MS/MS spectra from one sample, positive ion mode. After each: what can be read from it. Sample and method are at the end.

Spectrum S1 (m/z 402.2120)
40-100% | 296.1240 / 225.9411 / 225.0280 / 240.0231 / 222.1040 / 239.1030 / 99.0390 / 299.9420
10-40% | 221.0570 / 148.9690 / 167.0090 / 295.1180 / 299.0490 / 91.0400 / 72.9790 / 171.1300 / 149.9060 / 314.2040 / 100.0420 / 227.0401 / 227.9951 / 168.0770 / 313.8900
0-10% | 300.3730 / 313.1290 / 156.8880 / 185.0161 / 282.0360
Likely siloxane background ion. A better scan would help confirm this. Estimated probability 0.93. Observed at 4.5 min.

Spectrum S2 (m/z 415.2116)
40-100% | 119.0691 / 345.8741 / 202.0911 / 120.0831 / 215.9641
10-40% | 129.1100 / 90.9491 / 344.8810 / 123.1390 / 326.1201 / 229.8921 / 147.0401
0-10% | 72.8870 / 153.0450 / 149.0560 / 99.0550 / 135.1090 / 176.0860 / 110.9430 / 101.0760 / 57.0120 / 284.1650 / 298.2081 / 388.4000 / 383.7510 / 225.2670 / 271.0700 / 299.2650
Best ion formula, uncertain: C24H31O6+. Much of the strong signal is not assigned to this ion. Observed at 4.5 min.

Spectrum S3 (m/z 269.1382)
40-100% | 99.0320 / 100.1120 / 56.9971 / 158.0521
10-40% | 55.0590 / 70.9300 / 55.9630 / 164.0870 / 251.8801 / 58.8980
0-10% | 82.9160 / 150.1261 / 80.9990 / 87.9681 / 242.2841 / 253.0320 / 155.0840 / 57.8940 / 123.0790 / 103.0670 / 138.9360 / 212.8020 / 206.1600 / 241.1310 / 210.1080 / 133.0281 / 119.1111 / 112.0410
No formula scored well. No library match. Observed at 4.5 min.

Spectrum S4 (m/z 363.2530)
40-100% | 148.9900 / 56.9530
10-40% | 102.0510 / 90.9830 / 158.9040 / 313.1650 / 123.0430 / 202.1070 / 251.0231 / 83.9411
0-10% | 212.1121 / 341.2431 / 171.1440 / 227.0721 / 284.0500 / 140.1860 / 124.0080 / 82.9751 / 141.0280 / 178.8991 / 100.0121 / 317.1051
Best ion formula, uncertain: C22H35O4+. Much of the strong signal is not assigned to this ion. Observed at 4.5 min.

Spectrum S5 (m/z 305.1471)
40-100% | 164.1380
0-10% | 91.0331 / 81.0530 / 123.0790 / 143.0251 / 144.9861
Best ion formula, uncertain: C14H22N2NaO4+. This ion alone may not settle the call. Much of the strong signal is not assigned to this ion. Observed at 4.5 min.

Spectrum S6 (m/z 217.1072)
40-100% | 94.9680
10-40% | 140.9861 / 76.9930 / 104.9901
Best ion formula, uncertain: C10H17O5+. This ion alone may not settle the call. Much of the strong signal is not assigned to this ion. Observed at 4.5 min.

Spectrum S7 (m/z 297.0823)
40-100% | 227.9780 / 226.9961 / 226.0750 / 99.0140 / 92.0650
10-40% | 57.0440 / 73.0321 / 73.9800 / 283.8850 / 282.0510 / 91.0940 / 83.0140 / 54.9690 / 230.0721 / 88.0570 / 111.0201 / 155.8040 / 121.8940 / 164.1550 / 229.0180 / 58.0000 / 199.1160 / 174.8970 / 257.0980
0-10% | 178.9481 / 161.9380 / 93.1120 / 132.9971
Precursor loses C5H8 to 229.0180. No formula scored well. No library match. Observed at 4.5 min.

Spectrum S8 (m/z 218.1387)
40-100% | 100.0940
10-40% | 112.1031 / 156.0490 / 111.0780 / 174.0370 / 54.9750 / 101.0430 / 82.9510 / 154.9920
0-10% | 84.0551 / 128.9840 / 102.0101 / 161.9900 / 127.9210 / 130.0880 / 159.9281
Best ion formula, uncertain: C10H20NO4+. Much of the strong signal is not assigned to this ion. Observed at 4.5 min.

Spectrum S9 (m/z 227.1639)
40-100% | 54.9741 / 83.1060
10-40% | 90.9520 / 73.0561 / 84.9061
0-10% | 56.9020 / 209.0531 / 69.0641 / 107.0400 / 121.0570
Ion formula C13H23O3+; adduct and structure open. A better scan would help confirm this. Much of the strong signal is not assigned to this ion. Observed at 4.5 min.

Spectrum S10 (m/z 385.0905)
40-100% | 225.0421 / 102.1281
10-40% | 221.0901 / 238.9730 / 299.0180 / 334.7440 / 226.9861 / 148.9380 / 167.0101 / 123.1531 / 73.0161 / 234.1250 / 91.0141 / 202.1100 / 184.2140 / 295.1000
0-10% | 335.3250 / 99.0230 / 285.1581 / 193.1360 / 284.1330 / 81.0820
Likely siloxane background ion. A better scan would help confirm this. Estimated probability 0.93. Observed at 4.5 min.

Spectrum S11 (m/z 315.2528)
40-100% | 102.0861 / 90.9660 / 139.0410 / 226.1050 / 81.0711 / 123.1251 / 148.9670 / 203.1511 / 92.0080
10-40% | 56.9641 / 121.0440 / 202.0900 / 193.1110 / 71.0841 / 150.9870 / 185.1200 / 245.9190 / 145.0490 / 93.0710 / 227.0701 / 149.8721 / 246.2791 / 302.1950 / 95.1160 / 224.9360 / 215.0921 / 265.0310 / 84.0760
Best ion formula, uncertain: C18H35O4+. Much of the strong signal is not assigned to this ion. Observed at 4.5 min.

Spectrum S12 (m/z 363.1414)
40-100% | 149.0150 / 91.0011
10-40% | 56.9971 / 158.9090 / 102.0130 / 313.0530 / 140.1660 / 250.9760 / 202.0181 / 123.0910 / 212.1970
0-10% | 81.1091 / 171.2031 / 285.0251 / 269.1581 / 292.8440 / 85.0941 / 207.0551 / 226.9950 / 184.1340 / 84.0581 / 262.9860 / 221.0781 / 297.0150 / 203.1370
Best ion formula, uncertain: C17H24NaO7+. Much of the strong signal is not assigned to this ion. Observed at 4.5 min.

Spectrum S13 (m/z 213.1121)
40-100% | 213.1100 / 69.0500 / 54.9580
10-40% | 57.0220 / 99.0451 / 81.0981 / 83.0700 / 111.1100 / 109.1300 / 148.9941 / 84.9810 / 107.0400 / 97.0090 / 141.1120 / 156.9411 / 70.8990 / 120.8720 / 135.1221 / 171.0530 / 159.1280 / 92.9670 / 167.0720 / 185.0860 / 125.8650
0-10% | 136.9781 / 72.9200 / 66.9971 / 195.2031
No formula scored well. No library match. Observed at 4.5 min.

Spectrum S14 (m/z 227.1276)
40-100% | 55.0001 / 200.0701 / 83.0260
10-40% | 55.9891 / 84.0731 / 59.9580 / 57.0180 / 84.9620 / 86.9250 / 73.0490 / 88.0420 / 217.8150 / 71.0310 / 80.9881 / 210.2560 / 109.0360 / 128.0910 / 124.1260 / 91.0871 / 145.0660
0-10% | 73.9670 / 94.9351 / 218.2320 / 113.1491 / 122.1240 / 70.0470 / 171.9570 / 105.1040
Ion formula C12H19O4+; adduct and structure open. A better scan would help confirm this. Much of the strong signal is not assigned to this ion. Observed at 4.5 min.

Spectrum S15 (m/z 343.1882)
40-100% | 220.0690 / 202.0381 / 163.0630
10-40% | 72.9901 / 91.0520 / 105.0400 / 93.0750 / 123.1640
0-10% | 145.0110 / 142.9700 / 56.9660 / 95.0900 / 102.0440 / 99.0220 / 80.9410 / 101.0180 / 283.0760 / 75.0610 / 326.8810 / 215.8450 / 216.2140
Best ion formula, uncertain: C19H28NaO4+. Estimated probability 0.54. Observed at 4.5 min.
Annotated peaks: 72.9901 H2NaO3+; 220.0690 C10H13NaO4+•

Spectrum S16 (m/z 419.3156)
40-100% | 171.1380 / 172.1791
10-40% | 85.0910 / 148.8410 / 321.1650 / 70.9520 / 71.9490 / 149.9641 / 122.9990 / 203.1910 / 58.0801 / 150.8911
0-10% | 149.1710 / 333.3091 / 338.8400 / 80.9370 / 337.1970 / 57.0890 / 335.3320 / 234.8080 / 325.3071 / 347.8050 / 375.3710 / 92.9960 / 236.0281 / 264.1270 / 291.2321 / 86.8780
Best ion formula, uncertain: C26H43O4+. Much of the strong signal is not assigned to this ion. Observed at 4.5 min.

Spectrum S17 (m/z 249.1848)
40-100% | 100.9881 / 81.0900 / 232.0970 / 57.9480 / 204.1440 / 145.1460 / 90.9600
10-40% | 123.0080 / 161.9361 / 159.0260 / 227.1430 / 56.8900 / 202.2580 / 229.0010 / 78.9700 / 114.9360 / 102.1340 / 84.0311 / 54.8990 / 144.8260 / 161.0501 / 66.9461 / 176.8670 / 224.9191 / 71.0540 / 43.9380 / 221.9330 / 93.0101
Best ion formula, uncertain: C16H25O2+. Possibly formed in the source. Much of the strong signal is not assigned to this ion. Observed at 4.5 min.

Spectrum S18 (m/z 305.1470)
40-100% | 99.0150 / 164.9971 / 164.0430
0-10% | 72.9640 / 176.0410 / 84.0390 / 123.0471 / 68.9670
Best ion formula, uncertain: C14H22N2NaO4+. This ion alone may not settle the call. Observed at 4.5 min.

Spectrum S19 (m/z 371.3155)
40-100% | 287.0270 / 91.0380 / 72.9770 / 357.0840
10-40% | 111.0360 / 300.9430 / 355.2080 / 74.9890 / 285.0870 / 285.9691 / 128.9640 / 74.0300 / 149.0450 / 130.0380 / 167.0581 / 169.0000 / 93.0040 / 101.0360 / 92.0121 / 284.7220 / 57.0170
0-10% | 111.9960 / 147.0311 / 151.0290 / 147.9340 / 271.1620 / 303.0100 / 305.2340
Best ion formula, uncertain: C22H43O4+. Much of the strong signal is not assigned to this ion. Observed at 4.5 min.

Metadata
Source: Homo sapiens
Instrument: Orbitrap Eclipse
This injection: method: MS/MS in quadrupole linear ion trap; material: plasma (NIST SRM 1950 reference material)
Project: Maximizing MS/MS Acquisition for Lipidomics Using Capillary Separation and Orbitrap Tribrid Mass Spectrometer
